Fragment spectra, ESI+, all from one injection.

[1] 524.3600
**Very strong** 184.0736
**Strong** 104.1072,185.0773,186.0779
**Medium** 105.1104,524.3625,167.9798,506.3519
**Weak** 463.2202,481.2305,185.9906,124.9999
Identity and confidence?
Ion formula probably C26H53NO7P+. What was isolated is the M+2 isotope of that ion. Estimated probability 0.63. It comes off at 1322 s.

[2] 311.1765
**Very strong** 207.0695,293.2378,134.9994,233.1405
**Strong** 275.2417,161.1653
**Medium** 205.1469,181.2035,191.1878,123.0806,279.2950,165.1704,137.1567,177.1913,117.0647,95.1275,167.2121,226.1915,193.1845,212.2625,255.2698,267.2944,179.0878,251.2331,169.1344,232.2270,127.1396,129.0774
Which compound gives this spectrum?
Low-mass fragments fit 161.1653 C8H21N2O+. No formula scored well. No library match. It comes off at 1336 s.

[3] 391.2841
**Very strong** 149.0235 [C8H5O3+],391.2806 [C24H39O4+ precursor]
**Strong** 103.0392 [C4H7O3+],167.0010
**Medium** 335.1633,95.0856 [C7H11+],148.9906,109.1013 [C8H13+],121.1015 [C9H13+],157.0493 [C7H9O4+],91.0546 [C7H7+],123.1173 [C9H15+],117.0699 [C9H9+],167.0342 [C8H7O4+],107.0852 [C8H11+],149.1329 [C11H17+],271.2422 [C20H31+],135.1169 [C10H15+],373.3083,105.0337 [C7H5O+],93.0700 [C7H9+],151.1482 [C11H19+],111.1171 [C8H15+],167.0846
**Weak** 125.0967 [C8H13O+],131.0860 [C10H11+],105.0702 [C8H9+],159.1161
What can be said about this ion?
C24H39O4+; most likely C24H38O4 as [M+H]+. No structure assigned. A better scan would help confirm this. Estimated probability 0.83. It comes off at 1346 s.

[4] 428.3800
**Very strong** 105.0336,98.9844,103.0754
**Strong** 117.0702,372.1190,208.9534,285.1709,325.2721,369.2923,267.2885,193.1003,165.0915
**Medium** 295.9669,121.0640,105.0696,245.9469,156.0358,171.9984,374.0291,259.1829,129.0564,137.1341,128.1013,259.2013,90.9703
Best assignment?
Low-mass fragments fit 117.0702 C9H9+, 105.0696 C8H9+. No formula scored well. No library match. It comes off at 1349 s.

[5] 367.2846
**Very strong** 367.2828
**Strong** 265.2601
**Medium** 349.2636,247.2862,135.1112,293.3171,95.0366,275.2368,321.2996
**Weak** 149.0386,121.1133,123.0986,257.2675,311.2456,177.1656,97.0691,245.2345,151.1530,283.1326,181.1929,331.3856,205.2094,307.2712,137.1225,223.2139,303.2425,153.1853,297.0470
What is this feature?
Ion formula C22H39O4+; adduct and structure open. A better scan would help confirm this. It comes off at 1359 s.

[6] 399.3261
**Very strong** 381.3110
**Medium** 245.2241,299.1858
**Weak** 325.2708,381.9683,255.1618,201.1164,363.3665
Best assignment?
Ion formula C27H43O2+; adduct and structure open. A better scan would help confirm this. It comes off at 1360 s.

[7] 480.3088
**Very strong** 340.2932,104.1072 [C5H14NO+]
**Medium** 240.0998 [C8H19NO5P+],184.0734 [C5H15NO4P+],181.0265 [C5H10O5P+],339.2891 [C21H39O3+],309.2990
**Weak** 125.0006,241.1054,95.0852,274.0885,109.1013,266.2563,117.0695,105.1103
What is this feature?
Ion formula probably C23H47NO7P+. Likely class: Glycerophospholipids. Estimated probability 0.83. It comes off at 1360 s.

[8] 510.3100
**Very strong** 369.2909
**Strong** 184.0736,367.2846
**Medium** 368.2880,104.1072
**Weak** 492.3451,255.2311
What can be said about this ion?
Neutral losses: C2H8NO4P to 369.2909. Low-mass fragments fit 104.1072 C5H14NO+. Commonly read as 104.1072 (choline), though other structures fit. No formula scored well. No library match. It comes off at 1366 s.

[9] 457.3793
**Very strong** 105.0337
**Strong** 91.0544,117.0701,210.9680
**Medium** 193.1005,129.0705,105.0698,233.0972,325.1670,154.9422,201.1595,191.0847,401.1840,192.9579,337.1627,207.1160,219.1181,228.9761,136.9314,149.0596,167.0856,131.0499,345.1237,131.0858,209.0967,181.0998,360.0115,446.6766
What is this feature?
Low-mass fragments fit 131.0858 C10H11+, 129.0705 C10H9+, 117.0701 C9H9+, 105.0698 C8H9+, 91.0544 C7H7+. Commonly read as 91.0544 (benzyl or tropylium), though other structures fit. Candidate ion formulas, none certain: C29H49N2O2+ 0.35. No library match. It comes off at 1370 s.

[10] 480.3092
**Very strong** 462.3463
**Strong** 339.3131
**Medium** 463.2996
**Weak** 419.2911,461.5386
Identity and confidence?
Ion formula C23H47NO7P+; adduct and structure open. A better scan would help confirm this. Much of the strong signal is not assigned to this ion. It comes off at 1372 s.

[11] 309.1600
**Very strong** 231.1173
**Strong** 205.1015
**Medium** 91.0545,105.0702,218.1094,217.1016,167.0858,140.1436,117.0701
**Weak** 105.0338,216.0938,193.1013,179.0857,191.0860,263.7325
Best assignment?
Candidate ion formulas, none certain: C19H21N2O2+ 0.82. Top candidate: [M+H]+ of C19H20N2O2. Assuming C19H21N2O2+: peaks explained: 231.1173 C18H15+, 217.1016 C17H13+, 205.1015 C16H13+, 167.0858 C13H11+, 117.0701 C9H9+, 105.0702 C8H9+, 105.0338 C7H5O+, 91.0545 C7H7+. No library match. It comes off at 1376 s.

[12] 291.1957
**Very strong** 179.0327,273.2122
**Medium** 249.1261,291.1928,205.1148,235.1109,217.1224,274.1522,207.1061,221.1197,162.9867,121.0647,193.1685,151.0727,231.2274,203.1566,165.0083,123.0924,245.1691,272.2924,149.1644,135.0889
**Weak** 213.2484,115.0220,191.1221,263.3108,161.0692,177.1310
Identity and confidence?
Ion formula C18H27O3+; adduct and structure open. A better scan would help confirm this. Much of the strong signal is not assigned to this ion. It comes off at 1388 s.

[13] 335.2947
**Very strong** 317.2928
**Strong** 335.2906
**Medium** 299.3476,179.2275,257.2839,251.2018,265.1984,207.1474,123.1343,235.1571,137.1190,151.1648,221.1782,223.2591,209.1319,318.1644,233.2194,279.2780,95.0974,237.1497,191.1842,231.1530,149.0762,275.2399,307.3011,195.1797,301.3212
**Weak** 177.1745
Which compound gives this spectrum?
Ion formula C22H39O2+; adduct and structure open. A better scan would help confirm this. Much of the strong signal is not assigned to this ion. It comes off at 1393 s.

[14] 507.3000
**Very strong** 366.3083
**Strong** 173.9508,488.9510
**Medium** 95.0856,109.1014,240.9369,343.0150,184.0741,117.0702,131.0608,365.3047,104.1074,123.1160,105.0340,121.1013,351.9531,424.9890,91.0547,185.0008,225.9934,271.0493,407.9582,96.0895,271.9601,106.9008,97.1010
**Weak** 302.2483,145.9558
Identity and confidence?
Low-mass fragments fit 131.0608 C8H7N2+, 121.1013 C9H13+, 117.0702 C9H9+, 109.1014 C8H13+, 104.1074 C5H14NO+, 97.1010 C7H13+, 95.0856 C7H11+, 91.0547 C7H7+. No formula scored well. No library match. It comes off at 1393 s.

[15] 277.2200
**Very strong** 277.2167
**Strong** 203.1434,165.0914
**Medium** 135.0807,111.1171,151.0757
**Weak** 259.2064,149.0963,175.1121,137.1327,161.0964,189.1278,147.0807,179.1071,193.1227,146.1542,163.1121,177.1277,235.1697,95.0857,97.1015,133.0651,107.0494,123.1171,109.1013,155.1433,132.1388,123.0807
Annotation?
No formula scored well. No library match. It comes off at 1394 s.

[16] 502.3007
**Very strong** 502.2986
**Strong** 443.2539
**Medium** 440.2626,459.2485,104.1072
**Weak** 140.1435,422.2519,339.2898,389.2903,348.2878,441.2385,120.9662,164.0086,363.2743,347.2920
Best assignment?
Candidate ion formulas, none certain: C25H44NO9+ 0.67. Assuming C25H44NO9+: assigned ions: 440.2626 C23H38NO7+, 389.2903 C21H41O6+, 339.2898 C21H39O3+. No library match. It comes off at 1400 s.

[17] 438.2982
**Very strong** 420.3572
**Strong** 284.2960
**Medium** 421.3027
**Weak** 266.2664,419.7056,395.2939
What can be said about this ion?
Ion formula C21H45NO6P+; adduct and structure open. A better scan would help confirm this. Much of the strong signal is not assigned to this ion. It comes off at 1407 s.

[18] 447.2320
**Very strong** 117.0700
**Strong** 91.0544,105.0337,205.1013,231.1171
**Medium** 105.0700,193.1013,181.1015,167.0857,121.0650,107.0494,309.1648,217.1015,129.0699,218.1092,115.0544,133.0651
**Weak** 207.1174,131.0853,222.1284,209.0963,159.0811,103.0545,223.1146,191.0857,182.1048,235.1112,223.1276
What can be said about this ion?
Candidate ion formulas, none certain: C32H31O2+ 0.70. Assuming C32H31O2+: main product ions: 309.1648 C24H21+, 231.1171 C18H15+, 217.1015 C17H13+, 207.1174 C16H15+, 205.1013 C16H13+, 193.1013 C15H13+, 181.1015 C14H13+, 167.0857 C13H11+, 133.0651 C9H9O+, 131.0853 C10H11+, 129.0699 C10H9+, 121.0650 C8H9O+, 117.0700 C9H9+, 115.0544 C9H7+, 107.0494 C7H7O+, 105.0700 C8H9+, 105.0337 C7H5O+, 91.0544 C7H7+. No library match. It comes off at 1416 s.

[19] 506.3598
**Very strong** 506.3611 [C26H53NO6P+ precursor]
**Strong** 104.1073 [C5H14NO+]
**Medium** 184.0737 [C5H15NO4P+],240.1001 [C8H19NO5P+],365.3055 [C23H41O3+],181.0263 [C5H10O5P+]
**Weak** 125.0001 [C2H6O4P+],95.0857,109.1015
What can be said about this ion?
C26H53NO6P+; most likely C26H52NO6P as [M+H]+. No structure assigned. Likely class: Glycerophospholipids. Estimated probability 0.98. It comes off at 1421 s.

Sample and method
Source: Homo sapiens
Instrument: LTQ Orbitrap Velos
Preparation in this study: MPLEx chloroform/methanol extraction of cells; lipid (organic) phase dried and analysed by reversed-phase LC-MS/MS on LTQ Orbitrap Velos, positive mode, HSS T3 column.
Study design: Lipidomics of primary human airway epithelial cells infected with recombinant icMERS-CoV or mock-treated, sampled over a 0 to 48 h time course. The design compares infected with time-matched mock cells to define the host lipid response.
Run details: time: 48 h; method: lipidomics, positive mode, LC-MS/MS, LTQ Orbitrap Velos; extract: MPLEx chloroform/methanol, lipid phase; material: primary human airway epithelial cells; treatment: icMERS-CoV infection
Project: Primary human airway epithelial cells lipidome response to an icMERS coronavirus
Tags: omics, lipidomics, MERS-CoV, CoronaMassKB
